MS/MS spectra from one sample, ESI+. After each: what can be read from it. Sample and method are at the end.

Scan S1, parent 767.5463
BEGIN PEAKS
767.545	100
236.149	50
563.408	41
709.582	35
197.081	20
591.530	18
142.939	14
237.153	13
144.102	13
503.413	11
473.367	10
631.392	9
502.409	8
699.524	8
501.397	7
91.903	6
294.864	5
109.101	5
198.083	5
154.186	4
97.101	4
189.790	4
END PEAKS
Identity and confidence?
Low-mass fragments fit 144.102 C7H14NO2+, 109.101 C8H13+, 97.101 C7H13+. Observed at 12.7 min.

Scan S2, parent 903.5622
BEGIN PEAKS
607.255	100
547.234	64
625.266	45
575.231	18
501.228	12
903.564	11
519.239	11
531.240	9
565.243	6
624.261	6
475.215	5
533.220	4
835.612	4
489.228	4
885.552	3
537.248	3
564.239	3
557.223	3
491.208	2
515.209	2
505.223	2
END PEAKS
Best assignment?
Ion C55H75N4O7+, likely [M+H]+ of C55H74N4O7; structure open. Likely class: Tetrapyrroles and derivatives. Estimated probability 0.80. Observed at 13.0 min.
Ranked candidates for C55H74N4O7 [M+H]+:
C=Cc1c(C)c2cc3nc(c4c5nc(cc6[nH]c(cc1[nH]2)c(C)c6CC)C(C)=C5C(=O)OC4(O)C(=O)OC)C(CCC(=O)OCC=C(C)CCCC(C)CCCC(C)CCCC(C)C)C3C: 29%
C=Cc1c(C)c2cc3nc(c4c5[nH]c(cc6nc(cc1[nH]2)C(CO)=C6CC)c(C)c5C(=O)C4(O)C(=O)OC)C(CCC(=O)OCC=C(C)CCCC(C)CCCC(C)CCCC(C)C)C3C (in silico): 9%
other: 62%

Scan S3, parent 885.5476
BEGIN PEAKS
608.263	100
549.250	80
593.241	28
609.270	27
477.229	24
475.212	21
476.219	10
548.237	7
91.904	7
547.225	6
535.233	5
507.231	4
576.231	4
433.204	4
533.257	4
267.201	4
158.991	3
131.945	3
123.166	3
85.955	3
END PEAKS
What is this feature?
Best ion formula, uncertain: C55H73N4O6+. A better scan would help confirm this. Estimated probability 0.64. Observed at 12.7 min.
Ranked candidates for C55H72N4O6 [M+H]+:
Pheophytin-b, C=Cc1c(C)c2cc3nc(c4c5[nH]c(cc6nc(cc1[nH]2)C(C=O)=C6CC)c(C)c5C(=O)C4C(=O)OC)C(CCC(=O)OCC=C(C)CCCC(C)CCCC(C)CCCC(C)C)C3C: 35%
other: 65%

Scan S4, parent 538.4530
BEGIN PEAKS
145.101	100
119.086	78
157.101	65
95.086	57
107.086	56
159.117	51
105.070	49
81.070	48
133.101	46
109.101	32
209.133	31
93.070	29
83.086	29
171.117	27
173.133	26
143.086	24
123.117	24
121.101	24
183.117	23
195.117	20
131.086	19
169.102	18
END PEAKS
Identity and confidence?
Low-mass fragments fit 159.117 C12H15+, 157.101 C12H13+, 145.101 C11H13+, 119.086 C9H11+, 107.086 C8H11+, 105.070 C8H9+, 95.086 C7H11+, 81.070 C6H9+. Observed at 12.9 min.

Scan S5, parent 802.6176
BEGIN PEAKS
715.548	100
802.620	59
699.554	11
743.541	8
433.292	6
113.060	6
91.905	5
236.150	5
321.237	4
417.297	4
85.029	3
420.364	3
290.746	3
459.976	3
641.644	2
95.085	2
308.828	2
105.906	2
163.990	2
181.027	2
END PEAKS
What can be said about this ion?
Fragment formulas: 743.541 C43H76NaO8+, 236.150 C10H22NO5+, 113.060 C6H9O2+. Best ion formula, uncertain: C46H85NNaO8+. Estimated probability 0.57. Observed at 12.4 min.

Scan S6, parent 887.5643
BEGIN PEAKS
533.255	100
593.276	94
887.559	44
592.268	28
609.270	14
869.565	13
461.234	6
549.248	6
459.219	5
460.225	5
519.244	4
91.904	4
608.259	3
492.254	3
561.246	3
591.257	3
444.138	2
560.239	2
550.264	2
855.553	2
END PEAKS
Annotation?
Best ion formula, uncertain: C55H75N4O6+. Estimated probability 0.57. Observed at 11.9 min.

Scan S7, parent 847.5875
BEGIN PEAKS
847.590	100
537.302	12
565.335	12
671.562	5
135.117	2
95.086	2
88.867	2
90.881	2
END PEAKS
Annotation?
Low-mass fragments fit 135.117 C10H15+, 95.086 C7H11+. Observed at 12.4 min.

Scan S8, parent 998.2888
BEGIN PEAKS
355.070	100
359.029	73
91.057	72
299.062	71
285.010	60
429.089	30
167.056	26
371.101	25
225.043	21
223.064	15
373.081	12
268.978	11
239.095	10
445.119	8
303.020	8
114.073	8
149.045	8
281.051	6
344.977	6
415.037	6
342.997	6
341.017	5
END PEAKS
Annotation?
Likely siloxane background ion. Estimated probability 0.95. Observed at 12.2 min.

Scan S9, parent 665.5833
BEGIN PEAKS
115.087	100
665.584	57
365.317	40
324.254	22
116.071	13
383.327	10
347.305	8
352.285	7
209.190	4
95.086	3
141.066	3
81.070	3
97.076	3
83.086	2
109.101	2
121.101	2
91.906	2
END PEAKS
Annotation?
Ion C40H77N2O5+, likely [M+H]+ of C40H76N2O5; structure open. Estimated probability 0.96. Observed at 12.4 min.
Ranked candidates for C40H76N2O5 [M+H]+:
CCCCCCCCC=CCCCCCCCC(=O)OC(CCCCCCCC)CCCCCCCC(=O)NC(CCCN)C(=O)O: 7%
CCCCCCCCC=CCCCCCCCC(=O)OC(CCCCCCCCCCCCCC)CC(=O)NC(CCCN)C(=O)O (in silico): 3%
other: 90%

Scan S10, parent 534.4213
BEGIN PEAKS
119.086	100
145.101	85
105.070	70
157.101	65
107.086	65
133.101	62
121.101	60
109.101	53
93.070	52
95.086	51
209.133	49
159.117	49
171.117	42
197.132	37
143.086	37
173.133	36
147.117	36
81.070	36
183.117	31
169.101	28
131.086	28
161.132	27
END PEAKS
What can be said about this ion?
Low-mass fragments fit 157.101 C12H13+, 145.101 C11H13+, 133.101 C10H13+, 121.101 C9H13+, 119.086 C9H11+, 109.101 C8H13+, 107.086 C8H11+, 105.070 C8H9+. Observed at 12.5 min.

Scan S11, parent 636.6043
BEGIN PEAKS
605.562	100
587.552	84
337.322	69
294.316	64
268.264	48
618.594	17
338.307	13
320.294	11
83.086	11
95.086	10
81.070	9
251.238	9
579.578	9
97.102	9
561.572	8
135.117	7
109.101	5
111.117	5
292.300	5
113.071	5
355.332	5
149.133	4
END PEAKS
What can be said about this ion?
Precursor loses H2O to 618.594, CH5N to 605.562. Low-mass fragments fit 135.117 C10H15+, 111.117 C8H15+, 109.101 C8H13+, 97.102 C7H13+, 95.086 C7H11+, 83.086 C6H11+, 81.070 C6H9+. Candidate ion formulas, none certain: C39H78N3O3+, score 0.87. Top candidate: [M+H]+ of C39H77N3O3. Observed at 12.0 min.

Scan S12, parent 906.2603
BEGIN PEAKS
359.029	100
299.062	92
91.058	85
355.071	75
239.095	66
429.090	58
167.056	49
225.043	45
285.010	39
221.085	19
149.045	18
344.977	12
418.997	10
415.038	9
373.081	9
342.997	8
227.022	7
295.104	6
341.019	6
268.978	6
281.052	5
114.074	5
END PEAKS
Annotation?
Likely siloxane background ion. Estimated probability 0.95. Observed at 12.0 min.

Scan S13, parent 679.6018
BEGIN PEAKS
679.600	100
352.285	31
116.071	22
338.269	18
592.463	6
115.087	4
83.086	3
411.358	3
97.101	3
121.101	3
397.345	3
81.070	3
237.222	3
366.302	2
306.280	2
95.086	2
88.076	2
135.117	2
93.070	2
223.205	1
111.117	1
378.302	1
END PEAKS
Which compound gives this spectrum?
Ion C41H79N2O5+, likely [M+H]+ of C41H78N2O5; structure open. Likely class: Carboxylic acids and derivatives. A better scan would help confirm this. Estimated probability 0.85. Observed at 12.8 min.
Ranked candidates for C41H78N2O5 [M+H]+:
CCCCCCCCC=CCCCCCCCC(=O)OC(CCCCCCCCCCCCCCC)CC(=O)NC(CCCN)C(=O)O (in silico): 8%
CCCCCCCCC=CCCCCCCCC(=O)OC(CCCCCCCCC)CCCCCCCC(=O)NC(CCCN)C(=O)O: 8%
other: 84%

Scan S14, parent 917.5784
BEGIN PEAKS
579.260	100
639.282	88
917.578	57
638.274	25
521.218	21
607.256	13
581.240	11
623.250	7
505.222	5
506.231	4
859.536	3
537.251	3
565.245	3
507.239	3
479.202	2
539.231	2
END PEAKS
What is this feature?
Ion C56H77N4O7+, likely [M+H]+ of C56H76N4O7; structure open. Likely class: Tetrapyrroles and derivatives. A better scan would help confirm this. Estimated probability 0.72. Observed at 13.0 min.
Ranked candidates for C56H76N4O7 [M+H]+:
C=Cc1c(C)c2cc3nc(c4c5nc(cc6[nH]c(cc1[nH]2)c(C)c6CC)C(C)=C5C(=O)OC4(OC)C(=O)OC)C(CCC(=O)OCC=C(C)CCCC(C)CCCC(C)CCCC(C)C)C3C: 29%
C=Cc1c2[nH]c(c1C)C=C1N=C(C(=C(O)C(=O)OC)C3=NC(=CC4=NC(=C2)C(C)=C4CC)C(C)=C3C(=O)OC)C(CCC(=O)OCC=C(C)CCCC(C)CCCC(C)CCCC(C)C)C1C: 20%
other: 51%

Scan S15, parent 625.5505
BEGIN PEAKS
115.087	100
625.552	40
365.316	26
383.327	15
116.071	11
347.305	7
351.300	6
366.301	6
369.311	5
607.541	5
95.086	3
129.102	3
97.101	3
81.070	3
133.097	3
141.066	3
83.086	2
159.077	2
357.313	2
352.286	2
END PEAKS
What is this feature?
Ion C37H73N2O5+, likely [M+H]+ of C37H72N2O5; structure open. Likely class: Carboxylic acids and derivatives. Estimated probability 0.98. Observed at 13.1 min.
Ranked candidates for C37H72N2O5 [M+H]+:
Ornithine-containing lipid, CC(C)CCCCCCCCCCCC(=O)OC(CCCCCCCCCCCC(C)C)CC(=O)NC(CCCN)C(=O)O: 14%
CCCCCCCCCCCCCCCC(=O)OC(CCCCCCCC)CCCCCCC(=O)NC(CCCN)C(=O)O: 4%
other: 82%

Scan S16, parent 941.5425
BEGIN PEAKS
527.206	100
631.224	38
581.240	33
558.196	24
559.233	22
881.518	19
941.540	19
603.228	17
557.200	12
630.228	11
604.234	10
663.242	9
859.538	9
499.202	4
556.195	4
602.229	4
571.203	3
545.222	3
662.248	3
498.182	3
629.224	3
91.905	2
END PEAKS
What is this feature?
Precursor loses C2H4O2 to 881.518. Best ion formula, uncertain: C55H74N4NaO8+. This ion alone may not settle the call. Estimated probability 0.62. Observed at 12.1 min.

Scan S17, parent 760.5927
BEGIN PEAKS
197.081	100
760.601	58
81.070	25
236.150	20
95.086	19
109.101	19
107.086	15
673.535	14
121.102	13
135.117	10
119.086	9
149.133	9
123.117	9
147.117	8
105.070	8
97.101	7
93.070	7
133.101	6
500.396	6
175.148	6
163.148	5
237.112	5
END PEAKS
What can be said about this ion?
Low-mass fragments fit 149.133 C11H17+, 135.117 C10H15+, 121.102 C9H13+, 119.086 C9H11+, 109.101 C8H13+, 107.086 C8H11+, 95.086 C7H11+, 81.070 C6H9+. Observed at 12.3 min.

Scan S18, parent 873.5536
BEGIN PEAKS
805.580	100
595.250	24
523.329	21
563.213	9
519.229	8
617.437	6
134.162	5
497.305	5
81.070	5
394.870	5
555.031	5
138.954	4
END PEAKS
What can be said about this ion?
Best ion formula, uncertain: C54H73N4O6+. A better scan would help confirm this. Observed at 11.9 min.

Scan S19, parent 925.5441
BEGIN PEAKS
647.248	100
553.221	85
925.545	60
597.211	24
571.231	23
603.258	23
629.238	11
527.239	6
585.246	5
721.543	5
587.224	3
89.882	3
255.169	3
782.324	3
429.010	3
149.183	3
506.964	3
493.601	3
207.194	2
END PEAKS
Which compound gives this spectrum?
Ion C55H74N4NaO7+, likely [M+Na]+ of C55H74N4O7; structure open. This ion alone may not settle the call. Estimated probability 0.75. Observed at 13.0 min.

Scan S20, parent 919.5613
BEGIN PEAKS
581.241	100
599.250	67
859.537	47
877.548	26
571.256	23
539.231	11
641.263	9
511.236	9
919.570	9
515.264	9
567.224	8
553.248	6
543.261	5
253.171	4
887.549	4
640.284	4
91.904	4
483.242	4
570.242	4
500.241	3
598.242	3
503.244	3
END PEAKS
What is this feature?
Precursor loses C2H2O to 877.548. Fragments: 877.548 C53H73N4O7+, 859.537 C53H71N4O6+, 599.250 C33H35N4O7+, 581.241 C33H33N4O6+, 571.256 C32H35N4O6+, 539.231 C31H31N4O5+. Best ion formula, uncertain: C55H75N4O8+. Estimated probability 0.63. Observed at 12.1 min.

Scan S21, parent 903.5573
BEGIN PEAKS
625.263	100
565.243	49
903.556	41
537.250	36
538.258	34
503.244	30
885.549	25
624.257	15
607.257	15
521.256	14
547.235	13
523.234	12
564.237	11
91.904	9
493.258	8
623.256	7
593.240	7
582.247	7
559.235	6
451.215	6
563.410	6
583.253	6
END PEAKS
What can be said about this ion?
Precursor loses H2O to 885.549. Ion C55H75N4O7+, likely [M+H]+ of C55H74N4O7; structure open. Estimated probability 0.72. Observed at 12.3 min.
Ranked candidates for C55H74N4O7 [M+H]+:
C=Cc1c(C)c2cc3nc(c4c5nc(cc6[nH]c(cc1[nH]2)c(C)c6CC)C(C)=C5C(=O)OC4(O)C(=O)OC)C(CCC(=O)OCC=C(C)CCCC(C)CCCC(C)CCCC(C)C)C3C: 41%
other: 59%

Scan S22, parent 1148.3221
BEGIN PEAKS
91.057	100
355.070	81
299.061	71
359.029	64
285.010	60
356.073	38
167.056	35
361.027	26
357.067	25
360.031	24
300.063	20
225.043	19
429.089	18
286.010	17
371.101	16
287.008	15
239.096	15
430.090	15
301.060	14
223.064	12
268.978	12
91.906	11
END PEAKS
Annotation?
Likely siloxane background ion. Estimated probability 0.95. Observed at 12.3 min.

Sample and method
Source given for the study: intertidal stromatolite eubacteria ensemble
Mass spectrometer: Q Exactive
Preparation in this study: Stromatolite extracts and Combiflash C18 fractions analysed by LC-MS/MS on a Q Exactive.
This injection: flag: 3; setting: intertidal pool; material: stromatolite
Dataset: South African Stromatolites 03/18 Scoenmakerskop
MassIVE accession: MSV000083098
